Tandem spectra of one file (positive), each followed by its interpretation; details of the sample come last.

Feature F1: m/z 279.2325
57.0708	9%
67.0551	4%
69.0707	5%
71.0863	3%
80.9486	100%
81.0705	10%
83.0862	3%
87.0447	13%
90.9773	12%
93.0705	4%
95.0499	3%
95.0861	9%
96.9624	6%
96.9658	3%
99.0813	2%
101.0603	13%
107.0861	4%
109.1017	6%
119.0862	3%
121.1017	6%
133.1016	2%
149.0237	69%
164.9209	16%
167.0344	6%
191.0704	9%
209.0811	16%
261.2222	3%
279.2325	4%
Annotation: The ion is C18H31O2+. A better scan would help confirm this. Some main peaks are unassigned, so the spectrum may be mixed. The spectrum may be mixed. Retention time: 0.2 min. CE 27.5.

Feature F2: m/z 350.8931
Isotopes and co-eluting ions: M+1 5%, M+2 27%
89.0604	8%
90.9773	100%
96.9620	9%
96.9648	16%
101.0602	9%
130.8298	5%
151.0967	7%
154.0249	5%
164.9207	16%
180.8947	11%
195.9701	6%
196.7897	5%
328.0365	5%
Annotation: Reads as inorganic or metal-containing ion. Confidence 0.80. Retention time: 0.2 min. CE 27.5.

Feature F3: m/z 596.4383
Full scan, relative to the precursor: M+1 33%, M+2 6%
57.0707	4% (C4H9+)
69.0706	7% (C5H9+)
81.0706	3%
83.0863	16% (C6H11+)
89.0604	56% (C4H9O2+)
93.0705	7% (C7H9+)
95.0861	9% (C7H11+)
96.9643	5%
105.0702	2%
107.0708	5% (C4H11O3+)
107.0860	22% (C8H11+)
109.1017	9% (C8H13+)
121.1017	24% (C9H13+)
123.1173	3%
133.0863	55% (C6H13O3+)
135.1172	100% (C10H15+)
137.1328	3%
149.1176	11% (C7H17O3+)
149.1327	11% (C11H17+)
151.0968	7% (C6H15O4+)
153.1278	4% (C10H17O+)
177.1124	16% (C8H17O4+)
191.1799	21% (C14H23+)
195.1227	9% (C8H19O5+)
209.1910	3%
239.1489	15% (C10H23O6+)
283.1759	9% (C12H27O7+)
371.2285	2%
Annotation: Ion formula probably C30H62NO10+. Confidence 0.52. Retention time: 0.2 min. CE 27.5.

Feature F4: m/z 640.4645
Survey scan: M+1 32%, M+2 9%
57.0708	3%
69.0707	6% (C5H9+)
83.0862	14% (C6H11+)
87.0448	3%
89.0604	61% (C4H9O2+)
93.0705	9% (C7H9+)
95.0862	8% (C7H11+)
96.9633	6%
107.0708	5% (C4H11O3+)
107.0861	17% (C8H11+)
109.1018	10% (C8H13+)
119.0860	4% (C9H11+)
121.1017	24% (C9H13+)
123.1172	4% (C9H15+)
125.0968	3%
133.0863	64% (C6H13O3+)
135.1172	100% (C10H15+)
149.1177	10% (C7H17O3+)
149.1328	16% (C11H17+)
151.0967	5% (C6H15O4+)
177.1127	12% (C8H17O4+)
191.1798	22% (C14H23+)
195.1234	10% (C8H19O5+)
209.1906	4%
239.1497	8% (C10H23O6+)
283.1760	7% (C12H27O7+)
327.2024	5% (C14H31O8+)
558.8439	3%
Annotation: Ion formula probably C32H66NO11+. The call may need more than this one scan. Confidence 0.79. Retention time: 0.2 min. CE 27.5.

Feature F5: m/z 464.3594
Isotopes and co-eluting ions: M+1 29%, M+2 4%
65.9193	3%
65.9212	27%
69.0707	8% (C5H9+)
83.0862	12% (C6H11+)
89.0604	41%
93.0705	6% (C7H9+)
95.0862	17% (C7H11+)
96.9626	9%
101.0967	3%
107.0708	7% (C4H11O3+)
107.0861	16% (C8H11+)
109.1018	14% (C8H13+)
121.1018	17% (C9H13+)
125.0964	3%
133.0863	46%
135.1172	100% (C10H15+)
149.1178	3%
149.1327	7% (C11H17+)
151.0968	13% (C6H15O4+)
153.1278	15% (C10H17O+)
164.9209	11%
171.1381	5% (C10H19O2+)
177.1127	8%
191.1798	25% (C14H23+)
195.1232	25% (C8H19O5+)
209.1907	6% (C14H25O+)
239.1496	26% (C10H23O6+)
294.8787	4%
Annotation: Ion formula probably C24H50NO7+. The call may need more than this one scan. Confidence 0.81. Retention time: 0.2 min. CE 27.5.
Ranked candidates for C24H46O7 [M+NH4]+: Tetraethylene glycol di(2-ethylhexanoate), CCCCC(CC)C(=O)OCCOCCOCCOCCOC(=O)C(CC)CCCC (0.48); 2-[2-[2-(2-octanoyloxyethoxy)ethoxy]ethoxy]ethyl octanoate, CCCCCCCC(=O)OCCOCCOCCOCCOC(=O)CCCCCCC (0.03); none of these (0.49)

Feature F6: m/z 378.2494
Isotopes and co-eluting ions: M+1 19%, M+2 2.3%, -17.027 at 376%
57.0708	4%
58.0738	2%
67.0718	2%
82.9591	2%
83.9768	2%
89.0605	3%
96.9618	6%
96.9652	12%
129.0186	83% (C5H5O4+)
131.0105	2%
133.0866	2%
147.0288	3%
157.0136	8% (C6H5O5+)
164.9210	10%
171.9425	2%
185.0813	100% (C9H13O4+)
224.8771	3%
245.1385	13% (C12H21O5+ (*C(O)(CC(=O)OCCCC)C(=O)OCCCC))
258.9647	3%
259.1546	5% (C13H23O5+)
259.8853	3%
273.8077	2%
304.7432	2%
343.3846	2%
368.3934	2%
Annotation: Likely Tributyl citrate, CCCCOC(=O)CC(O)(CC(=O)OCCCC)C(=O)OCCCC (C18H32O7, [M+NH4]+). Class: Carboxylic acids and derivatives. Confidence 0.72. Retention time: 0.2 min. CE 27.5.
Ranked candidates for C18H32O7 [M+NH4]+: Tributyl citrate, CCCCOC(=O)CC(O)(CC(=O)OCCCC)C(=O)OCCCC (0.72); tris(2-methylpropyl) 2-hydroxypropane-1,2,3-tricarboxylate, CC(C)COC(=O)CC(O)(CC(=O)OCC(C)C)C(=O)OCC(C)C (0.05); dibutyl 2-(1-butylperoxyethenyl)-2-hydroxybutanedioate, C=C(OOCCCC)C(O)(CC(=O)OCCCC)C(=O)OCCCC (0.03); none of these (0.20)

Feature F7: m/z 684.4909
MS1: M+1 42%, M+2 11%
57.0708	4% (C4H9+)
67.0549	2%
69.0706	7% (C5H9+)
81.0706	3%
83.0863	17% (C6H11+)
87.0448	3%
89.0604	64% (C4H9O2+)
93.0705	8% (C7H9+)
95.0861	8% (C7H11+)
96.9638	10%
107.0709	5% (C4H11O3+)
107.0861	26% (C8H11+)
109.1017	7% (C8H13+)
121.1015	25% (C9H13+)
123.1173	5% (C9H15+)
133.0863	70% (C6H13O3+)
135.1172	100% (C10H15+)
149.1175	10% (C7H17O3+)
149.1329	13% (C11H17+)
177.1125	15% (C8H17O4+)
191.1797	22% (C14H23+)
195.1230	6% (C8H19O5+)
239.1492	10% (C10H23O6+)
244.8357	2%
283.1756	5% (C12H27O7+)
327.2015	4%
338.8257	2%
411.3485	4%
Annotation: Ion C34H70NO12+, likely [M+NH4]+ of C34H66O12; structure open. Confidence 0.70. Retention time: 0.2 min. CE 27.5.
Ranked candidates for C34H66O12 [M+NH4]+: CC(C)CC(C)(C#CC(C)(CC(C)C)OCCOCCOCCOCCOCCO)OCCOCCOCCOCCOCCO (0.35); none of these (0.65)

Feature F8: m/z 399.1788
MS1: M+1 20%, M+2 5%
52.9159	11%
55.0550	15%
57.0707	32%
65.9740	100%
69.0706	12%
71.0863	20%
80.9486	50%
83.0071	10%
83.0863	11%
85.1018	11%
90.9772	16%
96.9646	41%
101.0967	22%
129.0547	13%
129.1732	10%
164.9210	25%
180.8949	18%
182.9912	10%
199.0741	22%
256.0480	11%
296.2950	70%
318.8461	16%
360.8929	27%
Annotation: The ion is C18H32KO7+. Another ion of the same compound would help confirm this. Some main peaks are unassigned, so the spectrum may be mixed. Retention time: 0.2 min. CE 27.5.

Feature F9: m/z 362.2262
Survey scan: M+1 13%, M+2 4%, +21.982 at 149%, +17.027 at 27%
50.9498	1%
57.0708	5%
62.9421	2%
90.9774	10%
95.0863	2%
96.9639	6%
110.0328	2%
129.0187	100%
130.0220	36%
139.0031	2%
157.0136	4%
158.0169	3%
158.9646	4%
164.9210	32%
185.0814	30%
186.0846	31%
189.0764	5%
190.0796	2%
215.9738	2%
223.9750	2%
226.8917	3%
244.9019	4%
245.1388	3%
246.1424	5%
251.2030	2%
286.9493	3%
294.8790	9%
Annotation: Likely Tributyl citrate, CCCCOC(=O)CC(O)(CC(=O)OCCCC)C(=O)OCCCC (C18H32O7, [M+H]+). What was isolated is the M+1 isotope of that ion. Confidence 0.77. Retention time: 0.2 min. CE 27.5.

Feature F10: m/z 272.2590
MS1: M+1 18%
57.0707	4% (C4H9+)
58.0660	9% (C3H8N+)
62.0608	1% (C2H8NO+)
69.0705	1% (C5H9+)
71.0863	3% (C5H11+)
81.0705	1%
83.0864	1% (C6H11+)
85.1019	1% (C6H13+)
90.9773	2%
96.9628	3%
96.9657	1%
104.0712	22% (C4H10NO2+)
109.1021	1%
123.1175	1%
123.1237	1%
164.9213	1%
195.1382	1%
197.9743	1%
254.2482	2% (C16H32NO+ (H2O lost))
272.2590	100% (C16H34NO2+ precursor)
Annotation: Tentatively 2-(Dodecyldimethylammonio)acetate, CCCCCCCCCCCC[N+](C)(C)CC(=O)[O-] or a related isomer (C16H33NO2, [M+H]+). Class: Carboxylic acids and derivatives. Confidence 0.68. Retention time: 0.2 min. CE 27.5.
Ranked candidates for C16H33NO2 [M+H]+: 2-(Dodecyldimethylammonio)acetate, CCCCCCCCCCCC[N+](C)(C)CC(=O)[O-] (0.68); none of these (0.32)

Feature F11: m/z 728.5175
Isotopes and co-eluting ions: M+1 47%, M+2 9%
57.0708	3%
69.0707	7% (C5H9+)
83.0863	10% (C6H11+)
87.0449	5% (C4H7O2+)
89.0604	59% (C4H9O2+)
93.0705	6% (C7H9+)
95.0861	5% (C7H11+)
96.9630	4%
97.1018	3%
100.0613	3%
107.0709	5% (C4H11O3+)
107.0862	18% (C8H11+)
109.1017	5% (C8H13+)
121.1016	17% (C9H13+)
133.0863	48% (C6H13O3+)
135.1172	100% (C10H15+)
149.1176	6% (C7H17O3+)
149.1326	10% (C11H17+)
151.0967	3%
177.1125	17% (C8H17O4+)
177.2133	3%
191.1799	16% (C14H23+)
195.1238	4% (C8H19O5+)
239.1494	7% (C10H23O6+)
283.1761	9% (C12H27O7+)
327.2018	3%
378.6531	3%
461.3125	3%
Annotation: Ion formula probably C36H74NO13+. The call may need more than this one scan. Confidence 0.81. Retention time: 0.2 min. CE 27.5.
Ranked candidates for C36H70O13 [M+NH4]+: CCCCCCCCCC(=O)OCCOCCOCCOCCOCCOCCOCCOCCOCCOCCOC(=O)CCCCC (0.12); CCCCC(CC)C(=O)OCCOCCOCCOCCOCCOCCOCCOCCOCCOCCOC(=O)C(CC)CCCC (0.08); CCCCCCCC(=O)OCCOCCOCCOCCOCCOCCOCCOCCOCCOCCOC(=O)C(CC)CCCC (0.04); none of these (0.76)

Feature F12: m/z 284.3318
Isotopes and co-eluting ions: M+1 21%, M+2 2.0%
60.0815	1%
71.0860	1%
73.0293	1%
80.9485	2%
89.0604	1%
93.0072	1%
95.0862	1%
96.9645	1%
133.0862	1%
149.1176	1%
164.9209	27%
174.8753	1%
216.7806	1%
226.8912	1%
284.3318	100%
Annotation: Ion formula probably C19H42N+. The call may need more than this one scan. Retention time: 0.2 min. CE 27.5.

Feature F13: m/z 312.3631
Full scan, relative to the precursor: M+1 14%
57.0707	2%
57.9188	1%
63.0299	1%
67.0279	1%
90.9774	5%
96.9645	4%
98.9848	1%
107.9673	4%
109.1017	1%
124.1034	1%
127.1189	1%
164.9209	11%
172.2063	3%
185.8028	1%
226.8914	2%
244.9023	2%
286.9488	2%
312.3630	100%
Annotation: Small ions: 172.2063 C11H26N+, 109.1017 C8H13+. Retention time: 0.2 min. CE 27.5.

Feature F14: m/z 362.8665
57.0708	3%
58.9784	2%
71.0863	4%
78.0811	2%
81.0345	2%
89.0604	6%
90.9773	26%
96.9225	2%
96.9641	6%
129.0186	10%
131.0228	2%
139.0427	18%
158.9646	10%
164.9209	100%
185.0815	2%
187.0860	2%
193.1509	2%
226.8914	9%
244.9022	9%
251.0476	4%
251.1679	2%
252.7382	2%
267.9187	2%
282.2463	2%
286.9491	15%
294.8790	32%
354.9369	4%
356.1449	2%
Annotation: Reads as inorganic or metal-containing ion. A better scan would help confirm this. Confidence 0.78. The spectrum may be mixed. Retention time: 0.3 min. CE 27.5.

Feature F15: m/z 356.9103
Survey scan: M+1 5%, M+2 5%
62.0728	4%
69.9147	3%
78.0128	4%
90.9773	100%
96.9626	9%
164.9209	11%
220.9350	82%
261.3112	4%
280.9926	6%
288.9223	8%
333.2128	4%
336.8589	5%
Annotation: Reads as inorganic or metal-containing ion. A better scan would help confirm this. Confidence 0.78. Retention time: 0.3 min. CE 27.5.

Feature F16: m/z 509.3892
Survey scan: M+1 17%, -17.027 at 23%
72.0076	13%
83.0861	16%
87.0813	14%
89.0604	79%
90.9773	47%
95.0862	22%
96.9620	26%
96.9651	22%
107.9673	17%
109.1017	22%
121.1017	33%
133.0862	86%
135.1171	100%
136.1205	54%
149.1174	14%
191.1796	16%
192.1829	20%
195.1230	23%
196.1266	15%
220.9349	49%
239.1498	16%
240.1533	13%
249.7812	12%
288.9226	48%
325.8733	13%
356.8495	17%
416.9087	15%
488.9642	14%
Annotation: Ion formula probably C26H54NO8+. What was isolated is the M+1 isotope of that ion. Retention time: 0.3 min. CE 27.5.

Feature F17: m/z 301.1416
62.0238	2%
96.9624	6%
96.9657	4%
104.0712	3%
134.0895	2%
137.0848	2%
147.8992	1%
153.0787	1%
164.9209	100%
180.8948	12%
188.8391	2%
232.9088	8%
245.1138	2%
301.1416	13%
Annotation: The ion is C16H22NaO4+. Another ion of the same compound would help confirm this. Some main peaks are unassigned, so the spectrum may be mixed. The spectrum may be mixed. Retention time: 0.3 min. CE 27.5.

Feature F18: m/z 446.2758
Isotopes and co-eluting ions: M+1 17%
53.9757	17%
80.9489	15%
83.0864	22% (C6H11+)
91.0779	16%
96.9639	55%
101.0602	22% (C5H9O2+)
107.9352	15%
111.0447	39% (C6H7O2+)
129.0550	100% (C6H9O3+)
147.0658	70% (C6H11O4+)
164.9211	24%
165.1103	16%
171.1023	30% (C9H15O3+)
172.0956	19%
183.1025	24% (C10H15O3+)
201.1131	60% (C10H17O4+)
211.1339	71% (C12H19O3+)
217.0791	18%
229.1440	44% (C12H21O4+)
229.8332	16%
252.7905	17%
310.8528	20%
341.6866	18%
346.7240	17%
369.8962	18%
Annotation: Ion C22H40NO8+, likely [M+NH4]+ of C22H36O8; structure open. Confidence 0.76. Retention time: 0.3 min. CE 27.5.
Ranked candidates for C22H36O8 [M+NH4]+: O=C1CCCCC(=O)OCCCCOC(=O)CCCCC(=O)OCCCCCCO1 (in silico) (0.10); CC1(C)COC(=O)CCCCC(=O)OCC(C)(C)COC(=O)CCCCC(=O)OC1 (0.06); none of these (0.84)

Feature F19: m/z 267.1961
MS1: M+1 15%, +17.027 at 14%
57.0708	11% (C4H9+)
71.0864	9% (C5H11+)
81.0705	15% (C6H9+)
83.0863	15% (C6H11+)
89.0603	9%
95.0862	23% (C7H11+)
96.9629	20%
98.9848	100%
99.0809	8% (C6H11O+)
107.0861	8% (C8H11+)
109.0654	12% (C7H9O+)
109.1017	16% (C8H13+)
111.0810	10% (C7H11O+)
119.0860	12% (C9H11+)
123.0808	9% (C8H11O+)
123.1173	9% (C9H15+)
133.1017	15% (C10H13+)
135.1172	10% (C10H15+)
147.1173	11% (C11H15+)
159.0421	38%
163.1486	11% (C12H19+)
165.1278	11% (C11H17O+)
189.1644	13% (C14H21+ (C2H6O3 lost))
203.1797	12% (C15H23+ (CH2O2 + H2O lost))
213.1643	15% (C16H21+ (3 H2O lost))
231.1747	18% (C16H23O+ (2 H2O lost))
249.1855	32% (C16H25O2+ (H2O lost))
267.1956	24% (C16H27O3+ precursor)
Annotation: The ion is C16H27O3+. Confidence 0.96. Retention time: 0.3 min. CE 27.5.

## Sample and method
Organism: Homo sapiens
Instrument: Thermo Q Exactive Orbitrap
Clinical group: healthy
Extract: acetonitrile phase (polar lipids)
Material: adipose tissue
Sample metadata: sample source: Abdominal WAT; extraction phase: ACN; chromatography: Reversed phase; Thermo Accucore C18 (150 x 2.1mm,2.6um)
Data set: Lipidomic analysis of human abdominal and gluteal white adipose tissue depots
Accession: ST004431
